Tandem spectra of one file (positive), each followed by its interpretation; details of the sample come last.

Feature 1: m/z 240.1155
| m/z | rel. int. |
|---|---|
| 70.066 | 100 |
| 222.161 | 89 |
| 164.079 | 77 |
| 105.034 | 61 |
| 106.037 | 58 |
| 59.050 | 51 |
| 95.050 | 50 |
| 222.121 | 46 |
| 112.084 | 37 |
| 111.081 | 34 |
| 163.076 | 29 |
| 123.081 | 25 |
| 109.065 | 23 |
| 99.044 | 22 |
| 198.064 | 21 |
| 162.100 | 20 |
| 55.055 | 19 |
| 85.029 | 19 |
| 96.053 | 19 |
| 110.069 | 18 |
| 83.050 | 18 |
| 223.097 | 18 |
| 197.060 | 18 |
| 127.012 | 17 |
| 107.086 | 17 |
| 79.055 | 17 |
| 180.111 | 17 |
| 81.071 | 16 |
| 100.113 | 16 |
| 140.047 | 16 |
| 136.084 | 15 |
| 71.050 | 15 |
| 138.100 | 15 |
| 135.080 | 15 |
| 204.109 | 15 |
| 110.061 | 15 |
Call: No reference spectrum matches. No formula scored well. Fragments with one fitting formula: 107.086 C8H11+, 100.113 C6H14N+, 81.071 C6H9+, 79.055 C6H7+, 71.050 C4H7O+, 70.066 C4H8N+, 59.050 C3H7O+, 55.055 C4H7+. Often a marker: 70.066 (proline immonium); isomers are possible. Observed at 170 s.

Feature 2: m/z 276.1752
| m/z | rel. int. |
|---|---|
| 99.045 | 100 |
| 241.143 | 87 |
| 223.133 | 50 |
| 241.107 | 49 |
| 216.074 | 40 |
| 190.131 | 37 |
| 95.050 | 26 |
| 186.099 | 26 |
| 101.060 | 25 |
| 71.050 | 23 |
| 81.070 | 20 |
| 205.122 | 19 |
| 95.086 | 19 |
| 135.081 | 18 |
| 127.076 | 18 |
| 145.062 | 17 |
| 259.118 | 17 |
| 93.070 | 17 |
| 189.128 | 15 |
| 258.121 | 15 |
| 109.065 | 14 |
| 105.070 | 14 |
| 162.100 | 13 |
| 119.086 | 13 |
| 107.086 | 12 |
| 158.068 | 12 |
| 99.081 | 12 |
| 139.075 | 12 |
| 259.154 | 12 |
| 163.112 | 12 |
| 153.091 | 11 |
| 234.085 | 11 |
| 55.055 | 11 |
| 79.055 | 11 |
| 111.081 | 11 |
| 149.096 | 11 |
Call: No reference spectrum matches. No formula scored well. Fragments with one fitting formula: 119.086 C9H11+, 105.070 C8H9+, 95.086 C7H11+, 93.070 C7H9+, 81.070 C6H9+, 79.055 C6H7+, 71.050 C4H7O+, 55.055 C4H7+. Observed at 170 s.

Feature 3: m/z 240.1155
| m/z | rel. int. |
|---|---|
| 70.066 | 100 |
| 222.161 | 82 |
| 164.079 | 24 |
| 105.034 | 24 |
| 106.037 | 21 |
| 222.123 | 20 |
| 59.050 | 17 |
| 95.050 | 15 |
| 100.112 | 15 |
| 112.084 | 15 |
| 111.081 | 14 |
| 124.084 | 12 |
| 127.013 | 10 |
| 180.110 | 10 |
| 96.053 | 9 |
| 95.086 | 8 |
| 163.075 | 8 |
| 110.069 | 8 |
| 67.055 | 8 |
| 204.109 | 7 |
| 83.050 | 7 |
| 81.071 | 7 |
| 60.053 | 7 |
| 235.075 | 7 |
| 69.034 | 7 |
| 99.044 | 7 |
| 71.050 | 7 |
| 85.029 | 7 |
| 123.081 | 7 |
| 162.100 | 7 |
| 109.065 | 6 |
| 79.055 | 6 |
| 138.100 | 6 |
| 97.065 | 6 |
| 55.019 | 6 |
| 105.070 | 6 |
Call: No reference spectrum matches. No formula scored well. Fragments with one fitting formula: 105.070 C8H9+, 100.112 C6H14N+, 95.086 C7H11+, 95.050 C6H7O+, 81.071 C6H9+, 79.055 C6H7+, 71.050 C4H7O+, 70.066 C4H8N+, 69.034 C4H5O+, 67.055 C5H7+, 59.050 C3H7O+, 55.019 C3H3O+. Often a marker: 70.066 (proline immonium); isomers are possible. Observed at 170 s.

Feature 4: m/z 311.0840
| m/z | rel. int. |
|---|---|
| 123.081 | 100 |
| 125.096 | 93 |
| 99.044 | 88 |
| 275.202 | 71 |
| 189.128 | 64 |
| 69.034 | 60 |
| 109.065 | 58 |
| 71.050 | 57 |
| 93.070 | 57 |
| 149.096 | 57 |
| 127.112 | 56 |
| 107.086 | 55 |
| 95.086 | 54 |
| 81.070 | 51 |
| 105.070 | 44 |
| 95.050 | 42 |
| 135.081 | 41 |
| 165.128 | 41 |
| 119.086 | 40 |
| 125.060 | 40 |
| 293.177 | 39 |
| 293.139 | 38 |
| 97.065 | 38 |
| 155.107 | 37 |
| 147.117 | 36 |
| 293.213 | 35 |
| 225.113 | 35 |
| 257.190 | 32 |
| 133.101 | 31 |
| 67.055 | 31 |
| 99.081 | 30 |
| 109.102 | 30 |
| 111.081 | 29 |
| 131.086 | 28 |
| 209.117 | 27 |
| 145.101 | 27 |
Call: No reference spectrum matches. No formula scored well. Fragments with one fitting formula: 145.101 C11H13+, 131.086 C10H11+, 119.086 C9H11+, 109.102 C8H13+, 107.086 C8H11+, 105.070 C8H9+, 95.086 C7H11+, 93.070 C7H9+, 81.070 C6H9+, 71.050 C4H7O+, 69.034 C4H5O+, 67.055 C5H7+. Observed at 170 s.

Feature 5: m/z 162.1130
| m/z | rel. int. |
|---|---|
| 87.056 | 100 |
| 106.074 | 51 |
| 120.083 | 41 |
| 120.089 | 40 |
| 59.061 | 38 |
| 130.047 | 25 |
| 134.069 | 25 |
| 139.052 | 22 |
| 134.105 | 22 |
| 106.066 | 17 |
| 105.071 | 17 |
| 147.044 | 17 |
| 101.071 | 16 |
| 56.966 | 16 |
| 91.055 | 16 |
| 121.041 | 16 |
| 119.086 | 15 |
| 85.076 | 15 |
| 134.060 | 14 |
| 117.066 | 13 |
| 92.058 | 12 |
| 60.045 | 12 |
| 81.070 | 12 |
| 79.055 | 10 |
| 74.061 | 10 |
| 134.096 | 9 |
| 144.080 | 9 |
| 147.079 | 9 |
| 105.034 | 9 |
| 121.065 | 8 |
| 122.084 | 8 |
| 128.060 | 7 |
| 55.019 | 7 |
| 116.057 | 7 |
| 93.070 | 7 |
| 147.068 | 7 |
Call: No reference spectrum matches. No formula scored well. Fragments with one fitting formula: 134.096 C9H12N+, 101.071 C4H9N2O+, 87.056 C3H7N2O+, 85.076 C4H9N2+, 74.061 C3H8NO+, 60.045 C2H6NO+. Observed at 170 s.

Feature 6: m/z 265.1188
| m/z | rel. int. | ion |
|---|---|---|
| 111.044 | 100 | C6H7O2+ (C7H10N2O2 lost) |
| 193.086 | 98 | C11H13O3+ (C2H4N2O lost) |
| 147.081 | 76 | C10H11O+ (C3H6N2O3 lost) |
| 175.076 | 75 | C11H11O2+ (C2H6N2O2 lost) |
| 105.070 | 75 | C8H9+ (C5H8N2O4 lost) |
| 119.086 | 62 | C9H11+ (C4H6N2O4 lost) |
| 95.050 | 55 | C6H7O+ (C7H10N2O3 lost) |
| 207.100 | 54 |  |
| 159.081 | 52 | C11H11O+ (C2H6N2O3 lost) |
| 247.133 | 50 |  |
| 159.117 | 48 | C12H15+ (CH2N2O4 lost) |
| 145.101 | 47 | C11H13+ (C2H4N2O4 lost) |
| 187.112 | 42 |  |
| 189.091 | 42 | C12H13O2+ (CH4N2O2 lost) |
| 131.086 | 41 | C10H11+ (C3H6N2O4 lost) |
| 133.065 | 39 | C9H9O+ (C4H8N2O3 lost) |
| 93.070 | 38 | C7H9+ (piece *Cc1ccccc1) |
| 91.055 | 32 | C7H7+ benzyl/tropylium |
| 109.065 | 27 | C7H9O+ (C6H8N2O3 lost) |
| 99.044 | 24 | C5H7O2+ (C8H10N2O2 lost) |
| 158.073 | 24 | C11H10O+• |
| 161.096 | 24 | C11H13O+ (C2H4N2O3 lost) |
| 229.122 | 23 |  |
| 79.055 | 23 | C6H7+ (piece *c1ccccc1) |
| 121.065 | 23 | C8H9O+ (piece *C(=O)Cc1ccccc1) |
| 143.086 | 22 | C11H11+ (C2H6N2O4 lost) |
| 107.086 | 21 | C8H11+ (C5H6N2O4 lost) |
| 135.081 | 21 | C9H11O+ (C4H6N2O3 lost) |
| 205.123 | 20 |  |
| 69.034 | 20 | C4H5O+ (C9H12N2O3 lost) |
| 117.070 | 20 | C9H9+ (C4H8N2O4 lost) |
| 81.070 | 19 | C6H9+ (C7H8N2O4 lost) |
| 172.088 | 19 | C12H12O+• |
| 201.128 | 19 |  |
| 155.107 | 19 | C9H15O2+ (C4H2N2O2 lost) |
| 145.065 | 19 | C10H9O+ (C3H8N2O3 lost) |
Call: [M+H]+ of C13H16N2O4, probably Phenylacetylglutamine, NC(=O)CCC(NC(=O)Cc1ccccc1)C(=O)O. A better scan would help confirm this. Estimated probability 0.72. Observed at 170 s.
Chance of each structure for C13H16N2O4 [M+H]+: 0.72 Phenylacetylglutamine, NC(=O)CCC(NC(=O)Cc1ccccc1)C(=O)O; 0.28 not listed

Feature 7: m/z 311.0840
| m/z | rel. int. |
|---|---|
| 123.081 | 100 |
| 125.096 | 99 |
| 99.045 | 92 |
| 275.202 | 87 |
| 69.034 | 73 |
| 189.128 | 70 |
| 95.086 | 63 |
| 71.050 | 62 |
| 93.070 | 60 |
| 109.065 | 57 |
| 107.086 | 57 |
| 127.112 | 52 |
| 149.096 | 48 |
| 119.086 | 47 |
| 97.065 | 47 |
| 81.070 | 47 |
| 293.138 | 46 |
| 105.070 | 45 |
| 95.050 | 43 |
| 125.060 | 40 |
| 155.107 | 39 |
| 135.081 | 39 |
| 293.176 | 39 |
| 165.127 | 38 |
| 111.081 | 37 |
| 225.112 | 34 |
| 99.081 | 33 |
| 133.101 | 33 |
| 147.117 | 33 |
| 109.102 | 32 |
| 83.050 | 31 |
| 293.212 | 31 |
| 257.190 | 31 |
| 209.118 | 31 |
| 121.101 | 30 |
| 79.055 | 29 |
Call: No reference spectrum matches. Formula candidates: C18H16O3P+ (84% of fragment height); C19H16ClO2+ (84% of fragment height). Fragments with one fitting formula: 119.086 C9H11+, 109.102 C8H13+, 107.086 C8H11+, 105.070 C8H9+, 95.086 C7H11+, 93.070 C7H9+, 81.070 C6H9+, 79.055 C6H7+, 71.050 C4H7O+, 69.034 C4H5O+. Observed at 171 s.

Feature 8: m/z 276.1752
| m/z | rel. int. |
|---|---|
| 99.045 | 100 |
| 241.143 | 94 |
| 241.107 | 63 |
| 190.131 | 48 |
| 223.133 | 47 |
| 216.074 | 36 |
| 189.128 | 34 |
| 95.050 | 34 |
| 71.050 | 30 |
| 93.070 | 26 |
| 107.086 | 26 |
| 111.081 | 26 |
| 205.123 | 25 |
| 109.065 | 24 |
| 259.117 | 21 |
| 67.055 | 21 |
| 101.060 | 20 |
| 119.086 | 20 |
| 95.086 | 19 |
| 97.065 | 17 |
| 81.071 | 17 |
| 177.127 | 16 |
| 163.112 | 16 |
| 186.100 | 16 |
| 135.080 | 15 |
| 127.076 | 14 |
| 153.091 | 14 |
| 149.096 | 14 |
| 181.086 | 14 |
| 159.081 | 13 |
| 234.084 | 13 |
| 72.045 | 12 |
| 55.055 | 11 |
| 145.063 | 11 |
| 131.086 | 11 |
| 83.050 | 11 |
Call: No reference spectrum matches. No formula scored well. Fragments with one fitting formula: 131.086 C10H11+, 119.086 C9H11+, 97.065 C6H9O+, 95.086 C7H11+, 93.070 C7H9+, 83.050 C5H7O+, 81.071 C6H9+, 72.045 C3H6NO+, 71.050 C4H7O+, 67.055 C5H7+, 55.055 C4H7+. Observed at 170 s.

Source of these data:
Source given for the study: chemicals
MS platform: Q Exactive Plus
Study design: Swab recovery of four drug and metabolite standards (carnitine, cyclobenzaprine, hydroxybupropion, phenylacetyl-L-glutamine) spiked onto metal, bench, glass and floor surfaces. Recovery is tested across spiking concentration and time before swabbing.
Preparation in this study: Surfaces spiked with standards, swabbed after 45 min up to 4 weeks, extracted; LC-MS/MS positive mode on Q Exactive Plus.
This injection: material: phenylacetyl L-glutamine; dose: 50 uM; setting: Metal surface; time: 45 min
Study: Swabbing Project Massive Documents data
